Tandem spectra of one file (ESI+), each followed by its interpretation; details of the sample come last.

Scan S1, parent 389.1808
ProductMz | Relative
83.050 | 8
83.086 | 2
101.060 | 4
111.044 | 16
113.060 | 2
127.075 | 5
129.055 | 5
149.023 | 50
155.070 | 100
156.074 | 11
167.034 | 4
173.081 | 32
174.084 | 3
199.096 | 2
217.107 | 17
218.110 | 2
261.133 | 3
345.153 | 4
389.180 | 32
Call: [M+H]+ of C18H28O9; best candidate, uncertain: 1,4,7,14,17-pentaoxacyclotricosane-8,13,18,23-tetrone, O=C1CCCCC(=O)OCCOC(=O)CCCCC(=O)OCCOCCO1. tR 10.4 min.
Peaks: m/z 83.050 C5H7O+ | m/z 111.044 C6H7O2+ | m/z 127.075 C7H11O2+ | m/z 129.055 C6H9O3+ | m/z 149.023 C8H5O3+ | m/z 167.034 C8H7O4+ | m/z 389.180 C18H29O9+ precursor
Ranked candidates for C18H28O9 [M+H]+: 1,4,7,14,17-pentaoxacyclotricosane-8,13,18,23-tetrone, O=C1CCCCC(=O)OCCOC(=O)CCCCC(=O)OCCOCCO1: 0.65 | something else: 0.35

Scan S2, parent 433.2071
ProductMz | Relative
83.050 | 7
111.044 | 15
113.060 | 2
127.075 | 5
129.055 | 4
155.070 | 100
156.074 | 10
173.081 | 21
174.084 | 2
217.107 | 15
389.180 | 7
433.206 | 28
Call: [M+H]+ of C20H32O10; best candidate, uncertain: 1,4,7,14,17,20-hexaoxacyclohexacosane-8,13,21,26-tetrone, O=C1CCCCC(=O)OCCOCCOC(=O)CCCCC(=O)OCCOCCO1. Class: Carboxylic acids and derivatives. tR 10.5 min.
Peaks: m/z 83.050 C5H7O+ | m/z 111.044 C6H7O2+ | m/z 127.075 C7H11O2+ | m/z 129.055 C6H9O3+ | m/z 389.180 C18H29O9+ (loss of C2H4O) | m/z 433.206 C20H33O10+ precursor
Ranked candidates for C20H32O10 [M+H]+: 1,4,7,14,17,20-hexaoxacyclohexacosane-8,13,21,26-tetrone, O=C1CCCCC(=O)OCCOCCOC(=O)CCCCC(=O)OCCOCCO1: 0.67 | something else: 0.33

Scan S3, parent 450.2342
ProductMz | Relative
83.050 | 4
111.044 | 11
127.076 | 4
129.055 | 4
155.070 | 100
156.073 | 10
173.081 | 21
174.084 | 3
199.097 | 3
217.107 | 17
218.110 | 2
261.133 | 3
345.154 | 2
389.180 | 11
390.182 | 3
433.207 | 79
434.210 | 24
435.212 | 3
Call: Likely 1,4,7,14,17,20-hexaoxacyclohexacosane-8,13,21,26-tetrone, O=C1CCCCC(=O)OCCOCCOC(=O)CCCCC(=O)OCCOCCO1 (C20H32O10, [M+NH4]+). tR 10.5 min.
Peaks: m/z 83.050 C5H7O+ | m/z 111.044 C6H7O2+ | m/z 389.180 C18H29O9+ (loss of C2H7NO) | m/z 433.207 C20H33O10+ (loss of NH3)
Ranked candidates for C20H32O10 [M+NH4]+: 1,4,7,14,17,20-hexaoxacyclohexacosane-8,13,21,26-tetrone, O=C1CCCCC(=O)OCCOCCOC(=O)CCCCC(=O)OCCOCCO1: 0.74 | something else: 0.26

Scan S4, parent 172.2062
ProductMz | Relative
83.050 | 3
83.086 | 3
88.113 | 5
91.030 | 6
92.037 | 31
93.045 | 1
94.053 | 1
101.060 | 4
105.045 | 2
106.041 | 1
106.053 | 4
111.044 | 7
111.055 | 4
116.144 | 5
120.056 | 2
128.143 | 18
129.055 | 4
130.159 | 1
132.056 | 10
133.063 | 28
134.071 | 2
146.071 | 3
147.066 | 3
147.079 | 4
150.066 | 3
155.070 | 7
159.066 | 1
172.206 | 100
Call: Tentative composition C11H26N+. This spectrum alone may not be enough to confirm it. tR 10.5 min.

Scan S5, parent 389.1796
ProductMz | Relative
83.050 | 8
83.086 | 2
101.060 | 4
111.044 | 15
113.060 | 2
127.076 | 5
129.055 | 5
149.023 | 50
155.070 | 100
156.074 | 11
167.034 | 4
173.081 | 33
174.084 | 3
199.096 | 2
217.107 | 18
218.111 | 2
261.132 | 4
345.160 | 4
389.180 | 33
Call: [M+H]+ of C18H28O9; best candidate, uncertain: 1,4,7,14,17-pentaoxacyclotricosane-8,13,18,23-tetrone, O=C1CCCCC(=O)OCCOC(=O)CCCCC(=O)OCCOCCO1. tR 10.5 min.
Peaks: m/z 83.050 C5H7O+ | m/z 111.044 C6H7O2+ | m/z 127.076 C7H11O2+ | m/z 129.055 C6H9O3+ | m/z 149.023 C8H5O3+ | m/z 389.180 C18H29O9+ precursor
Ranked candidates for C18H28O9 [M+H]+: 1,4,7,14,17-pentaoxacyclotricosane-8,13,18,23-tetrone, O=C1CCCCC(=O)OCCOC(=O)CCCCC(=O)OCCOCCO1: 0.65 | something else: 0.35

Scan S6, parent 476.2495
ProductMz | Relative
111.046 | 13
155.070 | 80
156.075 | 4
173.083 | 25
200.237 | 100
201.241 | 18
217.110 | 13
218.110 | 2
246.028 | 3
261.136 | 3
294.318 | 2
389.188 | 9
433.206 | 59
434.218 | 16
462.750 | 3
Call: Tentative formulas, best first: C22H38NO10+ (84% of fragment height). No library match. tR 10.5 min.

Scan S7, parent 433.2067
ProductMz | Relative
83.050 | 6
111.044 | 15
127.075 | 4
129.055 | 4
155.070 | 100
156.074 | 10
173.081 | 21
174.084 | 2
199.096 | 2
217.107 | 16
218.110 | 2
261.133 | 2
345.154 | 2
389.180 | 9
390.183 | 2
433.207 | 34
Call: [M+H]+ of C20H32O10; best candidate, uncertain: 1,4,7,14,17,20-hexaoxacyclohexacosane-8,13,21,26-tetrone, O=C1CCCCC(=O)OCCOCCOC(=O)CCCCC(=O)OCCOCCO1. Class: Carboxylic acids and derivatives. tR 10.6 min.
Peaks: m/z 83.050 C5H7O+ | m/z 111.044 C6H7O2+ | m/z 127.075 C7H11O2+ | m/z 389.180 C18H29O9+ (loss of C2H4O) | m/z 433.207 C20H33O10+ precursor
Ranked candidates for C20H32O10 [M+H]+: 1,4,7,14,17,20-hexaoxacyclohexacosane-8,13,21,26-tetrone, O=C1CCCCC(=O)OCCOCCOC(=O)CCCCC(=O)OCCOCCO1: 0.67 | something else: 0.33

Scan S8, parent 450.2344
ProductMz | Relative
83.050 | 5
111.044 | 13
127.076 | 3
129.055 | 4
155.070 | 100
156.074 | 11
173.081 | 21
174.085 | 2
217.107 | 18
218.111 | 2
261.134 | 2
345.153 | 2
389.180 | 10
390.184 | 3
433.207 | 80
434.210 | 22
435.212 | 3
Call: Likely 1,4,7,14,17,20-hexaoxacyclohexacosane-8,13,21,26-tetrone, O=C1CCCCC(=O)OCCOCCOC(=O)CCCCC(=O)OCCOCCO1 (C20H32O10, [M+NH4]+). Class: Carboxylic acids and derivatives. tR 10.6 min.
Peaks: m/z 83.050 C5H7O+ | m/z 111.044 C6H7O2+ | m/z 389.180 C18H29O9+ (loss of C2H7NO) | m/z 433.207 C20H33O10+ (loss of NH3)
Ranked candidates for C20H32O10 [M+NH4]+: 1,4,7,14,17,20-hexaoxacyclohexacosane-8,13,21,26-tetrone, O=C1CCCCC(=O)OCCOCCOC(=O)CCCCC(=O)OCCOCCO1: 0.74 | something else: 0.26

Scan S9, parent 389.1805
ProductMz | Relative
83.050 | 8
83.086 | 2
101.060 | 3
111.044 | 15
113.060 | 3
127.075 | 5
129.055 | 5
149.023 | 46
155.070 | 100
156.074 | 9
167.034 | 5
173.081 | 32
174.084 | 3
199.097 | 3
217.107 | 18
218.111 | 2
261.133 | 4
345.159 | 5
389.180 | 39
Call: [M+H]+ of C18H28O9; best candidate, uncertain: 1,4,7,14,17-pentaoxacyclotricosane-8,13,18,23-tetrone, O=C1CCCCC(=O)OCCOC(=O)CCCCC(=O)OCCOCCO1. tR 10.6 min.
Peaks: m/z 83.050 C5H7O+ | m/z 111.044 C6H7O2+ | m/z 127.075 C7H11O2+ | m/z 129.055 C6H9O3+ | m/z 149.023 C8H5O3+ | m/z 167.034 C8H7O4+ | m/z 261.133 C12H21O6+ (loss of C6H8O3) | m/z 345.159 C16H25O8+ (loss of C2H4O) | m/z 389.180 C18H29O9+ precursor
Ranked candidates for C18H28O9 [M+H]+: 1,4,7,14,17-pentaoxacyclotricosane-8,13,18,23-tetrone, O=C1CCCCC(=O)OCCOC(=O)CCCCC(=O)OCCOCCO1: 0.65 | something else: 0.35

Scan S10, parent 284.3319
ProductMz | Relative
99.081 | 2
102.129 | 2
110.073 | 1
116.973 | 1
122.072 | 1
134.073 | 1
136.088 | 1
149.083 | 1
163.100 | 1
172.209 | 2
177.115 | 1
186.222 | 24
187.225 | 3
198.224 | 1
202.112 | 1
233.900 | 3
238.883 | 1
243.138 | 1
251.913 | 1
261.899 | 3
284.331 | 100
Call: Tentative composition C19H42N+. A better scan would help confirm this. tR 10.6 min.
Peaks: m/z 102.129 C6H16N+ (loss of C13H26) | m/z 186.222 C12H28N+ (loss of C7H14) | m/z 284.331 C19H42N+ precursor

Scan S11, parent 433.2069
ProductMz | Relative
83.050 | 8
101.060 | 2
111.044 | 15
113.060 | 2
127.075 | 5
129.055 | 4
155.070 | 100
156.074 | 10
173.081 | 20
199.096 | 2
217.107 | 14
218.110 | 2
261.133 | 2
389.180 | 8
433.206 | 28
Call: [M+H]+ of C20H32O10; best candidate, uncertain: 1,4,7,14,17,20-hexaoxacyclohexacosane-8,13,21,26-tetrone, O=C1CCCCC(=O)OCCOCCOC(=O)CCCCC(=O)OCCOCCO1. Class: Carboxylic acids and derivatives. tR 10.6 min.
Peaks: m/z 83.050 C5H7O+ | m/z 111.044 C6H7O2+ | m/z 127.075 C7H11O2+ | m/z 389.180 C18H29O9+ (loss of C2H4O) | m/z 433.206 C20H33O10+ precursor
Ranked candidates for C20H32O10 [M+H]+: 1,4,7,14,17,20-hexaoxacyclohexacosane-8,13,21,26-tetrone, O=C1CCCCC(=O)OCCOCCOC(=O)CCCCC(=O)OCCOCCO1: 0.67 | something else: 0.33

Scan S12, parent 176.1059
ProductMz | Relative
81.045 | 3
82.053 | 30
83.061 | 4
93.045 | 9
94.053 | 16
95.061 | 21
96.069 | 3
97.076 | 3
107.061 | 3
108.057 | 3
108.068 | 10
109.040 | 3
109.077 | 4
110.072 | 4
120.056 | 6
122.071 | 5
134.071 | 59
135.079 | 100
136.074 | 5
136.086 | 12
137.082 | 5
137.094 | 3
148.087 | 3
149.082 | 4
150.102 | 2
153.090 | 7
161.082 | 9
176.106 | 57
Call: Tentative composition C11H14NO+. A better scan would help confirm this. tR 10.7 min.
Peaks: m/z 135.079 C9H11O+ (loss of C2H3N) | m/z 176.106 C11H14NO+ precursor

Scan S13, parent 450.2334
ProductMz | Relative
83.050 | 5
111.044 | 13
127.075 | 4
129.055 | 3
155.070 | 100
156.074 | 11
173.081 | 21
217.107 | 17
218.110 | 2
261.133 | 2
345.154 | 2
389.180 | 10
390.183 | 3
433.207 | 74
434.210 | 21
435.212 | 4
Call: Likely 1,4,7,14,17,20-hexaoxacyclohexacosane-8,13,21,26-tetrone, O=C1CCCCC(=O)OCCOCCOC(=O)CCCCC(=O)OCCOCCO1 (C20H32O10, [M+NH4]+). Class: Carboxylic acids and derivatives. tR 10.7 min.
Peaks: m/z 83.050 C5H7O+ | m/z 111.044 C6H7O2+ | m/z 389.180 C18H29O9+ (loss of C2H7NO) | m/z 433.207 C20H33O10+ (loss of NH3)
Ranked candidates for C20H32O10 [M+NH4]+: 1,4,7,14,17,20-hexaoxacyclohexacosane-8,13,21,26-tetrone, O=C1CCCCC(=O)OCCOCCOC(=O)CCCCC(=O)OCCOCCO1: 0.74 | something else: 0.26

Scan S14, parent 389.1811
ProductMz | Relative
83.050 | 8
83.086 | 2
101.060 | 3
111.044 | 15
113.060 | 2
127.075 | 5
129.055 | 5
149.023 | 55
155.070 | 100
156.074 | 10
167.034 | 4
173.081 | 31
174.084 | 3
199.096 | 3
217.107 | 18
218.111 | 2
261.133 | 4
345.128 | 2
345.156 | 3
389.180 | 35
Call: [M+H]+ of C18H28O9; best candidate, uncertain: 1,4,7,14,17-pentaoxacyclotricosane-8,13,18,23-tetrone, O=C1CCCCC(=O)OCCOC(=O)CCCCC(=O)OCCOCCO1. tR 10.7 min.
Peaks: m/z 83.050 C5H7O+ | m/z 111.044 C6H7O2+ | m/z 127.075 C7H11O2+ | m/z 129.055 C6H9O3+ | m/z 149.023 C8H5O3+ | m/z 389.180 C18H29O9+ precursor
Ranked candidates for C18H28O9 [M+H]+: 1,4,7,14,17-pentaoxacyclotricosane-8,13,18,23-tetrone, O=C1CCCCC(=O)OCCOC(=O)CCCCC(=O)OCCOCCO1: 0.65 | something else: 0.35

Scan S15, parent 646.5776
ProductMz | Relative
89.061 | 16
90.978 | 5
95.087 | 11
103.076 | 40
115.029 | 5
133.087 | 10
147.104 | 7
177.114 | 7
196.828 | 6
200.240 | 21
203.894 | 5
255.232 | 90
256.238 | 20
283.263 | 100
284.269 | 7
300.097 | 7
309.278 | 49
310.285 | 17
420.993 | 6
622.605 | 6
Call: Reads as inorganic or metal-containing ion. A better scan would help confirm this. tR 10.7 min.

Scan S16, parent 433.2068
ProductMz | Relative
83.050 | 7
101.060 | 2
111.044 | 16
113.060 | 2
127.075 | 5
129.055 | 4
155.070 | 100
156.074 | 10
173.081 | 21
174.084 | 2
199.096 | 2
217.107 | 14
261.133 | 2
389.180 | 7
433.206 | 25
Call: [M+H]+ of C20H32O10; best candidate, uncertain: 1,4,7,14,17,20-hexaoxacyclohexacosane-8,13,21,26-tetrone, O=C1CCCCC(=O)OCCOCCOC(=O)CCCCC(=O)OCCOCCO1. tR 10.7 min.
Peaks: m/z 83.050 C5H7O+ | m/z 111.044 C6H7O2+ | m/z 127.075 C7H11O2+ | m/z 389.180 C18H29O9+ (loss of C2H4O) | m/z 433.206 C20H33O10+ precursor
Ranked candidates for C20H32O10 [M+H]+: 1,4,7,14,17,20-hexaoxacyclohexacosane-8,13,21,26-tetrone, O=C1CCCCC(=O)OCCOCCOC(=O)CCCCC(=O)OCCOCCO1: 0.67 | something else: 0.33

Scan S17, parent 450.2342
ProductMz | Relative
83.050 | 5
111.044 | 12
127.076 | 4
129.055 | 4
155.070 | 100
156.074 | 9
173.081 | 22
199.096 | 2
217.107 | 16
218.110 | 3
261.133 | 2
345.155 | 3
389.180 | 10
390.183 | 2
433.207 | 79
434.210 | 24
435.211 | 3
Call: Likely 1,4,7,14,17,20-hexaoxacyclohexacosane-8,13,21,26-tetrone, O=C1CCCCC(=O)OCCOCCOC(=O)CCCCC(=O)OCCOCCO1 (C20H32O10, [M+NH4]+). Class: Carboxylic acids and derivatives. tR 10.8 min.
Peaks: m/z 83.050 C5H7O+ | m/z 111.044 C6H7O2+ | m/z 389.180 C18H29O9+ (loss of C2H7NO) | m/z 433.207 C20H33O10+ (loss of NH3)
Ranked candidates for C20H32O10 [M+NH4]+: 1,4,7,14,17,20-hexaoxacyclohexacosane-8,13,21,26-tetrone, O=C1CCCCC(=O)OCCOCCOC(=O)CCCCC(=O)OCCOCCO1: 0.74 | something else: 0.26

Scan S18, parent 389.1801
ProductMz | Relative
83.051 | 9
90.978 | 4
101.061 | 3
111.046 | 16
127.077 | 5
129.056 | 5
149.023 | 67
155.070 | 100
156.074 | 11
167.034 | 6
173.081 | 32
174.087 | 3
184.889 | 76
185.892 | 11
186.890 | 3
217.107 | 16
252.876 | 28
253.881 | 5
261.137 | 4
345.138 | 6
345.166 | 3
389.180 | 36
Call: [M+H]+ of C18H28O9; best candidate, uncertain: 1,4,7,14,17-pentaoxacyclotricosane-8,13,18,23-tetrone, O=C1CCCCC(=O)OCCOC(=O)CCCCC(=O)OCCOCCO1. A better scan would help confirm this. tR 10.8 min.
Peaks: m/z 83.051 C5H7O+ | m/z 111.046 C6H7O2+ | m/z 127.077 C7H11O2+ | m/z 129.056 C6H9O3+ | m/z 149.023 C8H5O3+ | m/z 167.034 C8H7O4+ | m/z 389.180 C18H29O9+ precursor
Ranked candidates for C18H28O9 [M+H]+: 1,4,7,14,17-pentaoxacyclotricosane-8,13,18,23-tetrone, O=C1CCCCC(=O)OCCOC(=O)CCCCC(=O)OCCOCCO1: 0.60 | something else: 0.40

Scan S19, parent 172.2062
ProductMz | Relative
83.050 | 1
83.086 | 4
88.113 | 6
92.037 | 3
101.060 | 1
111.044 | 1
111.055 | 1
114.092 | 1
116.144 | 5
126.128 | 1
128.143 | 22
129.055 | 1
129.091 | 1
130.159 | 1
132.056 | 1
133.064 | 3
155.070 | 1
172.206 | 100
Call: Ion C11H26N+, likely [M+H]+ of C11H25N; structure open. Class: Organonitrogen compounds. tR 10.8 min.
Peaks: m/z 83.086 C6H11+ (loss of C5H15N) | m/z 88.113 C5H14N+ (loss of C6H12) | m/z 116.144 C7H18N+ (loss of C4H8) | m/z 128.143 C8H18N+ (loss of C3H8) | m/z 130.159 C8H20N+ (loss of C3H6) | m/z 172.206 C11H26N+ precursor

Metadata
Sample origin: Homo sapiens
Instrument: Q Exactive
Study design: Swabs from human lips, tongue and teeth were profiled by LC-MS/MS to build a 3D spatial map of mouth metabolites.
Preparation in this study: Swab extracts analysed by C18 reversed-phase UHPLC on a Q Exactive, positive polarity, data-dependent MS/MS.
Material: mouth swab
Method: C18 RP-UHPLC, Q Exactive, positive mode
Data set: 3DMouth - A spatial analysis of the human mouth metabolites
Keywords: Human, Swab, Mouth, Teeth
Repository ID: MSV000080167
